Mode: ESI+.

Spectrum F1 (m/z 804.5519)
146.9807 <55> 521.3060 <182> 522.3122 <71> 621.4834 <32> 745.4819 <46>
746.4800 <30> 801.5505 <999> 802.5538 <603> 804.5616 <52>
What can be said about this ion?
Best ion formula, uncertain: C44H80NNaO8P+. This spectrum alone may not be enough to confirm it. Some main peaks are unassigned, so the spectrum may be mixed. It comes off at 644 s.

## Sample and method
Sample origin: Solanum lycopersicum
Mass spectrometer: maXis
Organic: yes
Extract: ethanol-water (19:1)
Setting: Grocery Store
Treatment: fresh
Strain: cherry tomato
Time: day 5
Material: tomato fruit
Method: C18 reverse phase, positive ESI, maXis Impact
Dataset: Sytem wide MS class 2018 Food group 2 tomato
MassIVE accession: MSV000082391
